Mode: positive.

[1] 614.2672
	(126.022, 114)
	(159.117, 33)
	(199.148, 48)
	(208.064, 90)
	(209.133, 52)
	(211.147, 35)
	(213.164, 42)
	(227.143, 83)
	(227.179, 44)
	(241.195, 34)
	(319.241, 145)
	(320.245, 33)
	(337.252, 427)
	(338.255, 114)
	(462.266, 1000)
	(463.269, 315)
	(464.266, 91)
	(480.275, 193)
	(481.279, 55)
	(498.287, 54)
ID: Tentative composition C26H48NO11S2+. Another ion of the same compound would help confirm this. Eluted at 2.1 min.
Annotated peaks: 126.022: C2H8NO3S+; 199.148: C15H19+; 208.064: C7H14NO4S+; 209.133: C16H17+; 213.164: C16H21+; 227.143: C16H19O+; 227.179: C17H23+; 319.241: C24H31+; 337.252: C24H33O+

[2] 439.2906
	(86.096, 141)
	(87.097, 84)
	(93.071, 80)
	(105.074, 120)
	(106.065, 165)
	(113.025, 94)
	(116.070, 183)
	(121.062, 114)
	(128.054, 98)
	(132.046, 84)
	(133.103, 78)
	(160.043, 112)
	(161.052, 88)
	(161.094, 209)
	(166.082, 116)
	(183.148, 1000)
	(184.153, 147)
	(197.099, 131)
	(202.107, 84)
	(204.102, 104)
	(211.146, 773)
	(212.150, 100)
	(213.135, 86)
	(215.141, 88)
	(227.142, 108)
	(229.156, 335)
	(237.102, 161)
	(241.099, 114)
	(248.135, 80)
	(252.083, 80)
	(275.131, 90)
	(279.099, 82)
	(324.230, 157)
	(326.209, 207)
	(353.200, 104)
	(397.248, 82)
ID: Ion C22H39N4O5+, likely [M+H]+ of C22H38N4O5; structure open. This scan alone may not settle the call. Eluted at 2.1 min.
Annotated peaks: 86.096: C5H12N+; 106.065: C7H8N+; 116.070: C5H10NO2+; 161.094: C9H11N3+•; 166.082: C4H12N3O4+; 183.148: C10H19N2O+; 202.107: C9H16NO4+; 204.102: C12H14NO2+; 213.135: C9H17N4O2+; 227.142: C16H19O+; 229.156: C14H19N3+•; 237.102: C15H13N2O+
Candidates for C22H38N4O5 [M+H]+, with the chance of each: CCC(C)C(N)C(=O)N1CCCC1C(=O)NC(CC(C)C)C(=O)N1CCCC1C(=O)O (in silico) 0.06; CC(C)CC(N)C(=O)N1CCCC1C(=O)NC(CC(C)C)C(=O)N1CCCC1C(=O)O (in silico) 0.05; CCC(C)C(NC(=O)C1CCCN1C(=O)C(N)CC(C)C)C(=O)N1CCCC1C(=O)O (in silico) 0.03; none of these 0.86

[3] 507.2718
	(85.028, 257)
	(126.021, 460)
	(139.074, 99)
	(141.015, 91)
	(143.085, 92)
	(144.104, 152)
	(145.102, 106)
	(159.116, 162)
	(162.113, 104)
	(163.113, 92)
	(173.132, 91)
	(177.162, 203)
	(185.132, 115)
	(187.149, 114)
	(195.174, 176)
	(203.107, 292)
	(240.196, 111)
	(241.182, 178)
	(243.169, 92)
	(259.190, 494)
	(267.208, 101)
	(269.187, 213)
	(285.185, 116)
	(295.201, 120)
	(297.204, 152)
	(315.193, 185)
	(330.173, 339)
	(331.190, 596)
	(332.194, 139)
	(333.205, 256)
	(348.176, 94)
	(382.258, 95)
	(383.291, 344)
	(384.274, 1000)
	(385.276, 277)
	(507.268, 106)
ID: Tentative composition C23H43N2O8S+. This scan alone may not settle the call. Eluted at 2.2 min.
Annotated peaks: 85.028: C4H5O2+; 139.074: C8H11O2+; 143.085: C11H11+; 145.102: C11H13+; 159.116: C12H15+; 162.113: C7H16NO3+; 173.132: C13H17+; 177.162: C13H21+; 185.132: C14H17+; 187.149: C14H19+; 195.174: C13H23O+; 203.107: C13H15O2+; 240.196: C14H26NO2+; 241.182: C17H23N+•; 243.169: C12H23N2O3+; 259.190: C14H27O4+; 267.208: C15H27N2O2+; 269.187: C14H25N2O3+; 285.185: C16H29O2S+; 295.201: C16H27N2O3+; 297.204: C17H29O4+; 315.193: C20H27O3+; 330.173: C16H28NO4S+; 331.190: C20H27O4+; 333.205: C20H29O4+; 382.258: C21H36NO5+; 383.291: C21H39N2O4+; 384.274: C21H38NO5+; 507.268: C23H43N2O8S+ (precursor)

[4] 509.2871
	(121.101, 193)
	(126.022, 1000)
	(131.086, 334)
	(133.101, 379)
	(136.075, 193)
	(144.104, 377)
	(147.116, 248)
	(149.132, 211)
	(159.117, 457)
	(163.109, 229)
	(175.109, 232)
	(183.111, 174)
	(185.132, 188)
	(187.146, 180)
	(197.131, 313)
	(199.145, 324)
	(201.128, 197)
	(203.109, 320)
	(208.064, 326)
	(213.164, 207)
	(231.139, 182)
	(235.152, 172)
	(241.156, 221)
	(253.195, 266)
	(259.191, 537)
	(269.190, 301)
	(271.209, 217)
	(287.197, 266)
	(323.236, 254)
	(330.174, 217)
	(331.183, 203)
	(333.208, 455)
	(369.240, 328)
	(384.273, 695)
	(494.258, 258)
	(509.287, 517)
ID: Ion C23H45N2O8S+, likely [M+H]+ of C23H44N2O8S; structure open. This scan alone may not settle the call. Eluted at 2.2 min.
Annotated peaks: 121.101: C9H13+; 126.022: C2H8NO3S+; 133.101: C10H13+; 136.075: C8H10NO+; 147.116: C11H15+; 149.132: C11H17+; 159.117: C12H15+; 183.111: C9H15N2O2+; 185.132: C14H17+; 197.131: C15H17+; 199.145: C10H19N2O2+; 201.128: C14H17O+; 203.109: C10H19O2S+; 208.064: C7H14NO4S+; 213.164: C16H21+; 231.139: C12H23O2S+; 253.195: C19H25+; 259.191: C14H27O4+; 269.190: C19H25O+; 271.209: C16H31OS+; 287.197: C14H27N2O4+; 323.236: C15H35N2O3S+; 330.174: C16H28NO4S+; 333.208: C17H33O4S+; 384.273: C21H38NO5+; 509.287: C23H45N2O8S+ (precursor)
Candidates for C23H44N2O8S [M+H]+, with the chance of each: C[N+](C)(C)CC(CC(=O)[O-])OC(=O)CCCCCCCCCCCCC(=O)NCCS(=O)(=O)O (in silico) 0.18; none of these 0.82

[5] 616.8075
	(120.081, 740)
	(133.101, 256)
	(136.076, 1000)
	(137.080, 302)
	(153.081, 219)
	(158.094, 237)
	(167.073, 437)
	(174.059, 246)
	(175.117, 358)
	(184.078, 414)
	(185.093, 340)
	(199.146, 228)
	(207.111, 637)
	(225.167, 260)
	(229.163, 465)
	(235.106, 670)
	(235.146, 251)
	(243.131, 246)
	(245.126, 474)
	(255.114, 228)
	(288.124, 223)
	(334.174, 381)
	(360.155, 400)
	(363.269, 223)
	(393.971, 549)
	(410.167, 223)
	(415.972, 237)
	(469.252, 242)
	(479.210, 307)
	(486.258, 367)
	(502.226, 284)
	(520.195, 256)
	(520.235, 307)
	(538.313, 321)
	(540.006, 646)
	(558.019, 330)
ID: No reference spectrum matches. No formula scored well. By mass alone: 136.076 C8H10NO+, 133.101 C10H13+, 120.081 C8H10N+. Often a marker: 136.076 (tyrosine immonium), 120.081 (phenylalanine immonium); isomers are possible. Eluted at 2.2 min.

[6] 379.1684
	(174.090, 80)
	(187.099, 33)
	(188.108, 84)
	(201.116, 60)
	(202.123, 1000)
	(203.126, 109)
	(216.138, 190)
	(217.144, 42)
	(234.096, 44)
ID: Ion C19H27N2O4S+, likely [M+H]+ of C19H26N2O4S; structure open. This scan alone may not settle the call. Eluted at 2.3 min.
Annotated peaks: 174.090: C11H12NO+; 188.108: C12H14NO+; 202.123: C13H16NO+; 216.138: C14H18NO+; 234.096: C13H16NOS+

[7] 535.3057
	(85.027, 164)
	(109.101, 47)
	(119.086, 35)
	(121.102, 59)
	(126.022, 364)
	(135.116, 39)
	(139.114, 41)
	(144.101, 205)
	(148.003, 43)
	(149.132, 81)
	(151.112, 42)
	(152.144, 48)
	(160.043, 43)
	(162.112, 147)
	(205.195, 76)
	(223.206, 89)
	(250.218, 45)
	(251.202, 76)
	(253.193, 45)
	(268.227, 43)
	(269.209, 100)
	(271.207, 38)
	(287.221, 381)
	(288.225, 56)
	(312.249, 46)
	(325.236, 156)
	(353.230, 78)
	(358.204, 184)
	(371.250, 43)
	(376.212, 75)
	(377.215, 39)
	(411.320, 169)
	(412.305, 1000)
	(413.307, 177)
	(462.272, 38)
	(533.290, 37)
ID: Ion C25H47N2O8S+, likely [M+H]+ of C25H46N2O8S; structure open. This scan alone may not settle the call. Eluted at 2.3 min.
Annotated peaks: 85.027: C4H5O2+; 109.101: C8H13+; 126.022: C2H8NO3S+; 144.101: C7H14NO2+; 149.132: C11H17+; 151.112: C10H15O+; 152.144: C10H18N+; 160.043: C6H10NO2S+; 162.112: C7H16NO3+; 205.195: C15H25+; 223.206: C15H27O+; 250.218: C16H28NO+; 253.193: C19H25+; 268.227: C16H30NO2+; 269.209: C16H29O3+; 287.221: C16H31O4+; 325.236: C19H33O4+; 358.204: C18H32NO4S+; 371.250: C23H35N2S+; 376.212: C18H34NO5S+; 411.320: C23H43N2O4+; 412.305: C23H42NO5+
Candidates for C25H46N2O8S [M+H]+, with the chance of each: C[N+](C)(C)CC(CC(=O)[O-])OC(=O)CCCCCCCC=CCCCCCC(=O)NCCS(=O)(=O)O (in silico) 0.16; none of these 0.84

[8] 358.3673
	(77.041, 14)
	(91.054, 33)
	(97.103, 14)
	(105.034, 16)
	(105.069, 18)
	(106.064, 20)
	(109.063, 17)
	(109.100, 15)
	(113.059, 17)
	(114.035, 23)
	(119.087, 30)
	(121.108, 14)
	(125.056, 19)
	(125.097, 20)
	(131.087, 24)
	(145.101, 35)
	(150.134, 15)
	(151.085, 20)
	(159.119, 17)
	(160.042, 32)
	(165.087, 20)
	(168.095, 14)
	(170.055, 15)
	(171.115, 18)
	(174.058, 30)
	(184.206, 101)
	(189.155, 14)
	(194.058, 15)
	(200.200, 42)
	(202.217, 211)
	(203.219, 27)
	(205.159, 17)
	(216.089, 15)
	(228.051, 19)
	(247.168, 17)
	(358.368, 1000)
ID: Tentative composition C22H48NO2+. Eluted at 2.3 min.
Annotated peaks: 125.097: C8H13O+; 184.206: C12H26N+; 200.200: C12H26NO+; 202.217: C12H28NO+; 358.368: C22H48NO2+ (precursor)

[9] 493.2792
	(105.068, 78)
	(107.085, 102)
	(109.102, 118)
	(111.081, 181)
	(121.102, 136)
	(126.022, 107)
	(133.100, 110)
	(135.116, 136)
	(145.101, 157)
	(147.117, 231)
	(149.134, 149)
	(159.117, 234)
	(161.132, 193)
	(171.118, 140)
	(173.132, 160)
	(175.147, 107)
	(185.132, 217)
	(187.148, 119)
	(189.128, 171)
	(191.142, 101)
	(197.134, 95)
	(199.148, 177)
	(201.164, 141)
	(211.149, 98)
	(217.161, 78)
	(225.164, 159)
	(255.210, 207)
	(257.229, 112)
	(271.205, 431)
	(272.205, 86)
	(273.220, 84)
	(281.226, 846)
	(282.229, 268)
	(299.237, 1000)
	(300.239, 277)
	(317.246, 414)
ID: Tentative composition C27H41O8+. Likely class: Steroids and steroid derivatives. Eluted at 2.4 min.
Annotated peaks: 105.068: C8H9+; 107.085: C8H11+; 109.102: C8H13+; 111.081: C7H11O+; 121.102: C9H13+; 133.100: C10H13+; 135.116: C10H15+; 145.101: C11H13+; 147.117: C11H15+; 159.117: C12H15+; 161.132: C12H17+; 173.132: C13H17+; 175.147: C13H19+; 185.132: C14H17+; 187.148: C14H19+; 189.128: C13H17O+; 191.142: C13H19O+; 199.148: C15H19+; 201.164: C15H21+; 211.149: C16H19+; 225.164: C17H21+; 255.210: C19H27+; 271.205: C19H27O+; 273.220: C19H29O+; 281.226: C21H29+; 299.237: C21H31O+; 317.246: C21H33O2+
Candidates, with the chance of each: CC(=O)C1CCC2C3CC=C4CC(OC5OC(C(=O)O)C(O)C(O)C5O)CCC4(C)C3CCC12C as [M+H]+ (in silico) 0.09; 17alpha-hydroxypregnanolone glucuronide, CC(=O)C1(O)CCC2C3CCC4CC(OC5OC(C(=O)O)C(O)C(O)C5O)CCC4(C)C3CCC21C as [M+H-H2O]+ 0.03; none of these 0.88

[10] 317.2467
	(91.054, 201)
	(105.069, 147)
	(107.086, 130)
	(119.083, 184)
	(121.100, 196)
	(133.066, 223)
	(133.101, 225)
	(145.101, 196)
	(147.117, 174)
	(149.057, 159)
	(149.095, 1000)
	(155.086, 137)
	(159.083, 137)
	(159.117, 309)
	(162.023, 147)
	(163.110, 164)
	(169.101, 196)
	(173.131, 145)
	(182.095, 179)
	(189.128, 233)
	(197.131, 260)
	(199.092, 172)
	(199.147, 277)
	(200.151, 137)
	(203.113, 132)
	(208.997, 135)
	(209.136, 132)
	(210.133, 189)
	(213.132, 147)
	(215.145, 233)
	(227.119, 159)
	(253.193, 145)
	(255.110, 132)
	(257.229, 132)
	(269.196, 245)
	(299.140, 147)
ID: Tentative composition C21H33O2+. Some main peaks are unassigned, so the spectrum may be mixed. Eluted at 2.4 min.

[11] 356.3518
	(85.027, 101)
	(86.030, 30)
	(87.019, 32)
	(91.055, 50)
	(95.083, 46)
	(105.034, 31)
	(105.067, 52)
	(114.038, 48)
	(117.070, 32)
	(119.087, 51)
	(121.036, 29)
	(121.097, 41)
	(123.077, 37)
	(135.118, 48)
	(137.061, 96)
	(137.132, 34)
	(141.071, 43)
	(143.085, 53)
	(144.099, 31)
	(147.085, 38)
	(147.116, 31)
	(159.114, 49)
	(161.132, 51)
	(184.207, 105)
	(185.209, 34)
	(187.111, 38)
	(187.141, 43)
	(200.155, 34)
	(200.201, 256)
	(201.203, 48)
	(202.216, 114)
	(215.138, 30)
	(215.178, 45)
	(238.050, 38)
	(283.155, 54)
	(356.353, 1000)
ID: The ion is C22H46NO2+. This scan alone may not settle the call. Eluted at 2.4 min.

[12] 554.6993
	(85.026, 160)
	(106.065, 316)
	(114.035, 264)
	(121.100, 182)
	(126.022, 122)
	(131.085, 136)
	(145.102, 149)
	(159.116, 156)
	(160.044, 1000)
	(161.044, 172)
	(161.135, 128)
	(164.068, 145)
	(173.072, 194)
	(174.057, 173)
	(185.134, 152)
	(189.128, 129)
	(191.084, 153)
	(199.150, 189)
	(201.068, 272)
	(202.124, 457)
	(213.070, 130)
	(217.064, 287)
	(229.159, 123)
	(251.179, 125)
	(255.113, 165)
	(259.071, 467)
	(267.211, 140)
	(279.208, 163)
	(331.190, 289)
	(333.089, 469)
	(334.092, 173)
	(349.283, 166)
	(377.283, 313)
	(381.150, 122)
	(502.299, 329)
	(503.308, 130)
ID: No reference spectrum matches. No formula scored well. By mass alone: 145.102 C11H13+, 131.085 C10H11+, 106.065 C7H8N+. Eluted at 2.5 min.

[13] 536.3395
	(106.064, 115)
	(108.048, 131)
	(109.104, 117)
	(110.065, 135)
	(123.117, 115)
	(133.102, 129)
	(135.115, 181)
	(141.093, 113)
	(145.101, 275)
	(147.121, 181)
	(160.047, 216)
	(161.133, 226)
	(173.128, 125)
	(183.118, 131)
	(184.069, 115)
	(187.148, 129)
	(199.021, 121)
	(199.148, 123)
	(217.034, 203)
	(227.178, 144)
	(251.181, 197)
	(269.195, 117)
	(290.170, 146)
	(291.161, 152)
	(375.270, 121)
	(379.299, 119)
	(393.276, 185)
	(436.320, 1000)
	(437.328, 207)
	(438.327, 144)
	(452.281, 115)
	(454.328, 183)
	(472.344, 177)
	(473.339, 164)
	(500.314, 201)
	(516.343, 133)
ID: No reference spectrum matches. No formula scored well. By mass alone: 161.133 C12H17+, 145.101 C11H13+, 133.102 C10H13+, 123.117 C9H15+, 106.064 C7H8N+. Eluted at 2.5 min.

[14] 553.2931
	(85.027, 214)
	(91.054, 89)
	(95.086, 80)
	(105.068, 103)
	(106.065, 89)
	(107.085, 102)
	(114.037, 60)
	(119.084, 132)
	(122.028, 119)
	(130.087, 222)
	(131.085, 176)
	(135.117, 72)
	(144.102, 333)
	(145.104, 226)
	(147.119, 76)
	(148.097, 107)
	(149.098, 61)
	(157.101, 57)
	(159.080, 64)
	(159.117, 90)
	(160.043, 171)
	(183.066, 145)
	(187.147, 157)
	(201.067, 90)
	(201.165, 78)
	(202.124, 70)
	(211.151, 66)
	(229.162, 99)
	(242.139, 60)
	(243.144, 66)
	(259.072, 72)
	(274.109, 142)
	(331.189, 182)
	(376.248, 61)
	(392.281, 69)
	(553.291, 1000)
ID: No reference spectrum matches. No formula scored well. By mass alone: 159.117 C12H15+, 157.101 C12H13+, 148.097 C6H14NO3+, 135.117 C10H15+, 131.085 C10H11+, 130.087 C6H12NO2+, 107.085 C8H11+, 106.065 C7H8N+, 95.086 C7H11+, 91.054 C7H7+. Often a marker: 91.054 (benzyl or tropylium); isomers are possible. Eluted at 2.5 min.

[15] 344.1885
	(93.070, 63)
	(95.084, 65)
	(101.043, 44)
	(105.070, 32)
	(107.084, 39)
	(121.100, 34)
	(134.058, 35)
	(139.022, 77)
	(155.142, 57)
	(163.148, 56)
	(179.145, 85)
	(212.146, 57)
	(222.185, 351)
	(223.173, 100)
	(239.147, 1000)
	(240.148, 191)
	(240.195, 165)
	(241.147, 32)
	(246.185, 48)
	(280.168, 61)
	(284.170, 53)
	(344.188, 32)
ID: Tentative composition C17H30NO4S+. Eluted at 2.5 min.
Annotated peaks: 93.070: C7H9+; 101.043: C5H9S+; 139.022: C7H7OS+; 155.142: C10H19O+; 163.148: C12H19+; 212.146: C12H22NS+; 222.185: C14H24NO+; 239.147: C14H23OS+; 240.195: C14H26NO2+; 246.185: C16H24NO+ (CH6O3S lost); 344.188: C17H30NO4S+ (precursor)

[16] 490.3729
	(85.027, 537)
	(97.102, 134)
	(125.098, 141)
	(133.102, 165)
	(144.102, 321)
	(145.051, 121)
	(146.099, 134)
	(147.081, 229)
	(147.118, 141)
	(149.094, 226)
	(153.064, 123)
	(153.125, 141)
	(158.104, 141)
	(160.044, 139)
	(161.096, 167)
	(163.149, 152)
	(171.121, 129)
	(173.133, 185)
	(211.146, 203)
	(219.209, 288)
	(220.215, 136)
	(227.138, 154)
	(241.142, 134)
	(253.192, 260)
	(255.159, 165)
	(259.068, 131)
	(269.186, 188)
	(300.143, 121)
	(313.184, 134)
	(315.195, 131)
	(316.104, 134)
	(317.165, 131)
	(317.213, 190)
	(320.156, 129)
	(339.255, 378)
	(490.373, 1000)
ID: Tentative composition C26H52NO7+. This scan alone may not settle the call. Eluted at 2.6 min.

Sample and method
Organism or sample type: Mus musculus
Mass spectrometer: impact
Sample: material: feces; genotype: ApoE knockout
Title: ApoE-Knockout Mice Hypoxia Antibiotics
